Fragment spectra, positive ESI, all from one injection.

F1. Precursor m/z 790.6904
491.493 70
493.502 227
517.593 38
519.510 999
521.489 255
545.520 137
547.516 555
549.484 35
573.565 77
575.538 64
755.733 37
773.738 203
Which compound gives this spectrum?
The ion is C49H92NO6+. A better scan would help confirm this. Eluted at 1577 s.

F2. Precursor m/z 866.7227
293.241 35
311.260 79
519.556 80
521.530 999 C35H69O2+
545.522 74
567.567 58
571.611 38
593.526 51
595.562 119
597.573 37
621.581 107 C40H77O4+
623.646 44
849.803 325
What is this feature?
Ion formula probably C55H96NO6+. Eluted at 1584 s.

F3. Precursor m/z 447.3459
85.109 319
99.073 280
141.092 930 C8H13O2+
142.134 551
149.002 108
150.080 33
169.213 32
289.258 639
290.188 999 C18H26O3+•
292.028 42
307.156 216
308.306 333
318.163 65
388.233 34
392.161 41
413.233 80
429.430 83
430.355 182
431.257 167
What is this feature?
Ion formula probably C28H47O4+. Eluted at 1588 s.

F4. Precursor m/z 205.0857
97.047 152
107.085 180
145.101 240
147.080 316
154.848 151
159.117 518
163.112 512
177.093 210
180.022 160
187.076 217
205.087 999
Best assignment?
Ion formula probably C12H13O3+. The call may need more than this one scan. Eluted at 1594 s.

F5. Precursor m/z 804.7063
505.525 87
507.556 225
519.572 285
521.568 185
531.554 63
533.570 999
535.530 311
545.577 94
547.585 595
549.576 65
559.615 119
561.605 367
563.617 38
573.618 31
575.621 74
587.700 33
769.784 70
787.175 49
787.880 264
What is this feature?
Ion formula probably C50H94NO6+. A better scan would help confirm this. Eluted at 1598 s.

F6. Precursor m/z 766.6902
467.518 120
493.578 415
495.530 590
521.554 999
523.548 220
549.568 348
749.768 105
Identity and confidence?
The ion is C47H92NO6+. A better scan would help confirm this. Eluted at 1601 s.

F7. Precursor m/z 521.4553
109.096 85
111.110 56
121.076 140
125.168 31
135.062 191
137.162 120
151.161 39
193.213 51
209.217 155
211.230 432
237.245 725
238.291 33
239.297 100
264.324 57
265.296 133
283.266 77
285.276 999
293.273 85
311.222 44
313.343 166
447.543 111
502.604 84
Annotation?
The ion is C33H61O4+. A better scan would help confirm this. Some main peaks are unassigned, so the spectrum may be mixed. Eluted at 1605 s.

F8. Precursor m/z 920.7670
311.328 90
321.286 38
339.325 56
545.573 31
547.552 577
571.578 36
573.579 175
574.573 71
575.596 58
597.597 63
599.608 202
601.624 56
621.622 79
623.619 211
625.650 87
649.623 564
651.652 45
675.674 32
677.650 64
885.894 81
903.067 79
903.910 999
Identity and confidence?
Ion formula probably C59H102NO6+. Eluted at 1608 s.

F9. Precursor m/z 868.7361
285.235 61
287.349 38
311.373 74
313.258 87
519.488 42
521.496 999 C37H63N+•
523.511 93
545.527 298
547.511 635 C39H65N+•
549.516 153
571.525 115
573.528 224 C41H67N+•
575.637 36
595.520 72
597.529 386
599.565 239 C40H73NO2+•
601.540 55 C36H73O6+
623.530 117
625.649 67 C41H85O3+
833.758 91
851.778 834
868.747 83 C55H98NO6+ (precursor)
What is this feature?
Ion formula probably C55H98NO6+. Eluted at 1612 s.

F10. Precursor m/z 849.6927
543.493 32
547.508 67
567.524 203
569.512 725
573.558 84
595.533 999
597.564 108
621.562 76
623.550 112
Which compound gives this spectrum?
Ion formula probably C53H94NaO6+. A better scan would help confirm this. Eluted at 1613 s.

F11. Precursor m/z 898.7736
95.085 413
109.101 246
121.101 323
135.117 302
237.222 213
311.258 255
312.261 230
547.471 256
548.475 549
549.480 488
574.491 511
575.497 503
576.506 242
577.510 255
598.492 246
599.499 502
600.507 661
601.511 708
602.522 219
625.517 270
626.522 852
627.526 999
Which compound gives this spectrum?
Ion formula probably C57H102NO6+. The selected precursor is its M+2 isotope peak. Eluted at 1625 s.

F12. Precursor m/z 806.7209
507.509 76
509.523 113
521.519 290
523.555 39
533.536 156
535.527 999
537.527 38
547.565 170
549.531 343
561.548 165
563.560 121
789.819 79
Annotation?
The ion is C50H96NO6+. A better scan would help confirm this. Eluted at 1627 s.

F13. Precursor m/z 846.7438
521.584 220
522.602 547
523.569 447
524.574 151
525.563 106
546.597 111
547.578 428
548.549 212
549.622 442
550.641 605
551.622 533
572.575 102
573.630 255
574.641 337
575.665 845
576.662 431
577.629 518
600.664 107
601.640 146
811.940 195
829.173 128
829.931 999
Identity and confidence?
Ion formula probably C53H98NO6+. The selected precursor is its M+2 isotope peak. Eluted at 1627 s.

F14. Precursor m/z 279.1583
149.023 999 C8H5O3+ (loss of C8H18O)
279.157 67 C16H23O4+ (precursor)
Which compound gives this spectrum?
Ion C16H23O4+, likely [M+H]+ of C16H22O4; structure open. Eluted at 1629 s.
Chance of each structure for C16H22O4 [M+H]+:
  Diisobutyl phthalate, CC(C)COC(=O)c1ccccc1C(=O)OCC(C)C (0.29)
  Dibutyl phthalate, CCCCOC(=O)c1ccccc1C(=O)OCCCC (0.08)
  Octyl hydrogen phthalate, CCCCCCCCOC(=O)c1ccccc1C(=O)O (0.07)
  not listed (0.56)

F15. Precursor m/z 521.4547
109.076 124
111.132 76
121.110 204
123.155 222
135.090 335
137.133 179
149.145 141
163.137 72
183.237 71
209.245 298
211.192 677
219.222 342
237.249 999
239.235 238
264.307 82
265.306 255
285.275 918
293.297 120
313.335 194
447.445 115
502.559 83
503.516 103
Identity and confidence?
Ion formula probably C33H61O4+. A better scan would help confirm this. Some main peaks are unassigned, so the spectrum may be mixed. Eluted at 1636 s.

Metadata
Source: Homo sapiens
Mass spectrometer: LTQ Orbitrap Velos
Study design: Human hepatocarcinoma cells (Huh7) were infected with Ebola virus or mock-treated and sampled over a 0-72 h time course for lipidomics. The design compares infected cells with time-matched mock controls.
Extract: chloroform/methanol lipid phase (MPLEx)
Treatment: mock infection (no virus)
Time: 24 h
Material: hepatocarcinoma cell line cells
Method: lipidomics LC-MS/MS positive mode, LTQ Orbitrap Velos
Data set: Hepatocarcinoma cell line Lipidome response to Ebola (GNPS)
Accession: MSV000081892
